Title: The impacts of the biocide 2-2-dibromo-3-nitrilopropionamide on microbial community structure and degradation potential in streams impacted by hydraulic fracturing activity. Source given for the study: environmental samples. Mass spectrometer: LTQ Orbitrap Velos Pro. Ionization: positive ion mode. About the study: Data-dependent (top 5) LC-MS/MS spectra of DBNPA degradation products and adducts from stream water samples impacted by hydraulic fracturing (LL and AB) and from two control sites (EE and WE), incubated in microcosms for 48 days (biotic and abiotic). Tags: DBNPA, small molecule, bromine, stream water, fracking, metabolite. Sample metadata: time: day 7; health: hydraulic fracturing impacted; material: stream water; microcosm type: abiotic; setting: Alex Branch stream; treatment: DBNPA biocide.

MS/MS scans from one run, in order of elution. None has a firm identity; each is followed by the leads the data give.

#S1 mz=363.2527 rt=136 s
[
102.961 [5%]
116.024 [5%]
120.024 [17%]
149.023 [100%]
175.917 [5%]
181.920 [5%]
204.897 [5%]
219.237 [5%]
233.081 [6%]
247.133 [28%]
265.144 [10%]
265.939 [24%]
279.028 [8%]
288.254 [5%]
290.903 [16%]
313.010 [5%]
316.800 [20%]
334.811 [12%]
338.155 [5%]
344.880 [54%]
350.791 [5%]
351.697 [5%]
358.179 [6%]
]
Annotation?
Tentatively Diheptyl phthalate, CCCCCCCOC(=O)c1ccccc1C(=O)OCCCCCCC or a related isomer (C22H34O4, [M+H]+).

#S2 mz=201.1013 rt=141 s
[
61.945 [1%]
70.911 [1%]
75.011 [1%]
75.065 [1%]
76.005 [1%]
94.065 [2%]
96.958 [1%]
106.869 [1%]
108.044 [66%] C6H6NO+ (loss of C6H7N)
120.023 [4%]
136.159 [1%]
145.101 [1%]
145.895 [1%]
151.845 [1%]
159.117 [1%]
159.945 [4%]
164.127 [1%]
164.186 [1%]
166.980 [1%]
171.092 [1%]
173.034 [2%]
173.132 [1%]
173.954 [2%]
176.917 [1%]
177.851 [1%]
179.131 [1%]
184.076 [6%] C12H10NO+ (loss of NH3)
187.146 [1%]
194.178 [1%]
201.102 [100%] C12H13N2O+ (precursor)
]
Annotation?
Tentatively 4,4`-Oxydianiline, Nc1ccc(Oc2ccc(N)cc2)cc1 (C12H12N2O, [M+H]+). This spectrum alone may not be enough to confirm it.
Chance of each structure for C12H12N2O [M+H]+: 4,4`-Oxydianiline, Nc1ccc(Oc2ccc(N)cc2)cc1 57%; none of these 43%

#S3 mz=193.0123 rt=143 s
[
52.052 [4%]
57.000 [4%]
62.888 [4%]
65.937 [4%]
68.100 [4%]
76.875 [4%]
88.007 [4%]
110.877 [4%]
110.910 [4%]
119.049 [9%]
120.024 [21%]
133.102 [5%]
137.060 [6%]
147.117 [6%]
151.075 [4%]
165.018 [100%] C8H5O4+ (loss of CO)
166.062 [4%]
170.914 [7%]
174.019 [6%]
175.003 [12%]
175.148 [24%]
175.919 [9%]
178.912 [5%]
178.921 [5%]
182.027 [4%]
185.899 [4%]
193.013 [42%] C9H5O5+ (precursor)
]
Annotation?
Ion C9H5O5+, likely [M+H]+ of C9H4O5; structure open.
Chance of each structure for C9H4O5 [M+H]+: Trimellitic anhydride, O=C(O)c1ccc2c(c1)C(=O)OC2=O 50%; 4-hydroxycyclohepta[c]furan-1,3,5-trione, O=C1OC(=O)c2c1cccc(=O)c2O 4%; none of these 46%

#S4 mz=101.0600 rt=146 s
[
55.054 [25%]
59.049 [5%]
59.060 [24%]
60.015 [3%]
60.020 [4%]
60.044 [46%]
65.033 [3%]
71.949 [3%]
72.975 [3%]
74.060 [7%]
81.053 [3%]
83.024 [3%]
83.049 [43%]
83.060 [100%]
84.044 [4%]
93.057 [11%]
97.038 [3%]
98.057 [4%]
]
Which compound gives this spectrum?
Ion C5H9O2+, likely [M+H]+ of C5H8O2; structure open. Some main peaks are unassigned, so the spectrum may be mixed.

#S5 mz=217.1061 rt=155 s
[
83.086 [2%]
111.044 [5%] C6H7O2+
111.080 [4%]
129.070 [3%]
143.086 [1%]
147.080 [2%]
155.070 [100%] C8H11O3+ (loss of C2H6O2)
161.132 [1%]
173.081 [45%] C8H13O4+ (loss of C2H4O)
199.097 [45%] C10H15O4+ (loss of H2O)
]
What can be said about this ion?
Best ion formula, uncertain: C10H17O5+. This spectrum alone may not be enough to confirm it.
Chance of each structure: bis(2-hydroxyethyl) hexanedioate, O=C(CCCCC(=O)OCCO)OCCO as [M+H-H2O]+ 9%; Lactone G (AA-DEG), O=C1CCCCC(=O)OCCOCCO1 as [M+H]+ 9%; 6-[2-(2-hydroxyethoxy)ethoxy]-6-oxohexanoic acid, O=C(O)CCCCC(=O)OCCOCCO as [M+H-H2O]+ 6%; none of these 76%

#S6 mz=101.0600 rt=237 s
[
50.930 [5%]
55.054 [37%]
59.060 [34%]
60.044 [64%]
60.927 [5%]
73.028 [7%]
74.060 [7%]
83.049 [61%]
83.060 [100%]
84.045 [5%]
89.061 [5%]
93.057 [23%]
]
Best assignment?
Ion C5H9O2+, likely [M+H]+ of C5H8O2; structure open. Some main peaks are unassigned, so the spectrum may be mixed.

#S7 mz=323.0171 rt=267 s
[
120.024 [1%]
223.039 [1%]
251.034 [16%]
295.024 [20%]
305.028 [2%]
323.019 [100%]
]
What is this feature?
Candidate ion formulas, none certain: C9H11N2O9S+, score 0.11.

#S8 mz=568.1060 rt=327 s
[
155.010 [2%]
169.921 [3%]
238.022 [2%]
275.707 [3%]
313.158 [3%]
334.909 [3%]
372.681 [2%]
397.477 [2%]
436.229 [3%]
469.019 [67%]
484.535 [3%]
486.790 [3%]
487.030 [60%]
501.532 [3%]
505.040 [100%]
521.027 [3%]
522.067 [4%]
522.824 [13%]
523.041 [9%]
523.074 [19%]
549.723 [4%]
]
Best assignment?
Candidate ion formulas, none certain: C27H22NO13+, score 0.10.

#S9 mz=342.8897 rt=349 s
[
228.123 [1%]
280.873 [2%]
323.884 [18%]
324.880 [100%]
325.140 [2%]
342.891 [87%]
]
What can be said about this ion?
Likely inorganic or metal-containing ion.

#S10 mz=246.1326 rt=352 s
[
100.076 [45%] C5H10NO+
101.079 [2%]
114.091 [3%]
209.165 [4%]
210.113 [7%] C11H16NO3+ (loss of 2 H2O)
210.168 [2%]
227.175 [2%]
227.959 [1%]
227.990 [5%]
228.016 [3%]
228.123 [100%] C11H18NO4+ (loss of H2O)
228.162 [1%]
228.181 [1%]
229.126 [14%]
]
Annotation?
Ion C11H20NO5+, likely [M+H]+ of C11H19NO5; structure open.

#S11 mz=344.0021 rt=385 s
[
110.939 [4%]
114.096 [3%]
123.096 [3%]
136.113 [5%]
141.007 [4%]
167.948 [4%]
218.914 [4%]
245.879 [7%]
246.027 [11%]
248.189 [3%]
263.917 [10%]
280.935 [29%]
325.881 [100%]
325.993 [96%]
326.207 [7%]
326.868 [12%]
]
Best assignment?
Precursor loses H2O to 325.993, H3PO4 to 246.027.

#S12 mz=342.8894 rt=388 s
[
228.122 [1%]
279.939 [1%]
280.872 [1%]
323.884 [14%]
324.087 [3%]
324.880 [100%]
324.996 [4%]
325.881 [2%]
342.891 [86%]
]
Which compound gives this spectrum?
Likely inorganic or metal-containing ion.

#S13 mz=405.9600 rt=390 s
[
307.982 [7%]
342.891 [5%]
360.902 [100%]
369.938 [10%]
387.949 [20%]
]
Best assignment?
Likely inorganic or metal-containing ion.

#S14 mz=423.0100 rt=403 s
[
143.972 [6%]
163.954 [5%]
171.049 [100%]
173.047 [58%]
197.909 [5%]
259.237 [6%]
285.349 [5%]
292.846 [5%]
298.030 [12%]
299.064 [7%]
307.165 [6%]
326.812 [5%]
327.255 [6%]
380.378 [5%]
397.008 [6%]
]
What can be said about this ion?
Candidate ion formulas, none certain: C11H13N4O10P2+, score 0.13.

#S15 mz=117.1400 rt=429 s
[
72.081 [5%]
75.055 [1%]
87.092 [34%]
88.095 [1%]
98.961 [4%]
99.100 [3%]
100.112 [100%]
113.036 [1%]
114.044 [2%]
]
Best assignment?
No annotation.

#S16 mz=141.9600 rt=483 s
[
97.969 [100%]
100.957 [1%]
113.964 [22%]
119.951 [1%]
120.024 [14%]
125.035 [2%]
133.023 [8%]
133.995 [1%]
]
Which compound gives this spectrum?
Likely inorganic or metal-containing ion.
